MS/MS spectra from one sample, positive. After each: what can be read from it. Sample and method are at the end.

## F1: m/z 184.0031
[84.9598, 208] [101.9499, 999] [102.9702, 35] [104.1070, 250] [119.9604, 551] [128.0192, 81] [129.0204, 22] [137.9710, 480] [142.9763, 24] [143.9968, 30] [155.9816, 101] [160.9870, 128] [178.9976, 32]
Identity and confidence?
Likely inorganic or metal-containing ion. Eluted at 17 s.

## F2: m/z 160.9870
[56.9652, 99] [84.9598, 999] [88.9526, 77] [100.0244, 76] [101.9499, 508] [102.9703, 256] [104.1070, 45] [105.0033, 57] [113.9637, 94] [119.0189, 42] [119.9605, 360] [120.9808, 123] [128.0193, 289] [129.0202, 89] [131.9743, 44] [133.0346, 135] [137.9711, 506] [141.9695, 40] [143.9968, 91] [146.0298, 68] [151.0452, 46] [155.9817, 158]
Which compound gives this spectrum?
Likely inorganic or metal-containing ion. Eluted at 19 s.

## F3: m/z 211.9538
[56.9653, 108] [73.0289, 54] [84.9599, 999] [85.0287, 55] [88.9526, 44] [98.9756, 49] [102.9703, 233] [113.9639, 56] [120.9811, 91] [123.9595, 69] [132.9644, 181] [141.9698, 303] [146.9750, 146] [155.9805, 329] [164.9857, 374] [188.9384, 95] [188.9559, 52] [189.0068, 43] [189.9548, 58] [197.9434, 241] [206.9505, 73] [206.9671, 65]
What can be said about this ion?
Likely inorganic or metal-containing ion. Eluted at 23 s.

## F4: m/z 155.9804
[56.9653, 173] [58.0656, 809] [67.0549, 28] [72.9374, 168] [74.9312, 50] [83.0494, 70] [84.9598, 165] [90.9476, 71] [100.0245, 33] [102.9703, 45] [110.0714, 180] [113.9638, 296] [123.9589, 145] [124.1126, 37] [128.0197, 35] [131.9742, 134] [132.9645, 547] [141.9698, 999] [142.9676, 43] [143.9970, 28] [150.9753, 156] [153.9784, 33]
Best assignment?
Likely inorganic or metal-containing ion. Eluted at 24 s.

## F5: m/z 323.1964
[51.9629, 32] [60.0812, 601] [C3H10N+] [69.0340, 87] [C4H5O+] [70.9884, 40] [74.0575, 44] [87.0443, 261] [C4H7O2+] [89.0600, 106] [99.0446, 51] [C5H7O2+] [111.0442, 97] [C6H7O2+] [130.0832, 41] [136.0764, 82] [C8H10NO+] [162.0553, 189] [C9H8NO2+] [165.0541, 48] [C9H9O3+] [251.7534, 52] [285.9057, 50] [323.1971, 999] [precursor]
Annotation?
Best ion formula, uncertain: C17H27N2O4+. Eluted at 78 s.

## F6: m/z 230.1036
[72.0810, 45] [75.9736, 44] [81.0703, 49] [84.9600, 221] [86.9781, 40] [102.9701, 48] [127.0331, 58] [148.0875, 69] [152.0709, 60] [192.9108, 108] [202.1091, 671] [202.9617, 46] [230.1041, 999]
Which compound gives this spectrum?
Neutral losses: CO to 202.1091. Low-mass fragments fit 152.0709 C8H10NO2+, 81.0703 C6H9+, 72.0810 C4H10N+. Eluted at 94 s.

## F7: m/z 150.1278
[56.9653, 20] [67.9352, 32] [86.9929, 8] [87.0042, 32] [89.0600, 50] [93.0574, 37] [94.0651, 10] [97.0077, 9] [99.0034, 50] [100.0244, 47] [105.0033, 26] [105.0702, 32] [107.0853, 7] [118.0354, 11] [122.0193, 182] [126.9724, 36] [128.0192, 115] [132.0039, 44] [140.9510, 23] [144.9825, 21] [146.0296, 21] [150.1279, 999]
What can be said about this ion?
Best ion formula, uncertain: C10H16N+. Eluted at 129 s.

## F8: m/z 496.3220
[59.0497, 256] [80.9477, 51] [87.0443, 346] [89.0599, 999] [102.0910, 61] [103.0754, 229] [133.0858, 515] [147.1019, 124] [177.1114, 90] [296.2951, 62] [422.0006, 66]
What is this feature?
Low-mass fragments fit 147.1019 C7H15O3+, 89.0599 C4H9O2+, 87.0443 C4H7O2+, 59.0497 C3H7O+. Possible markers: 89.0599 (polyethylene glycol unit). Eluted at 158 s.

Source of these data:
Source given for the study: environmental samples
Acquired on: Q Exactive
Preparation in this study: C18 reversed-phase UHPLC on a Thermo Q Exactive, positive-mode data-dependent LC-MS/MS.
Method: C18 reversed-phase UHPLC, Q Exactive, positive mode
Study: EMP 500 Metabolomics
Accession: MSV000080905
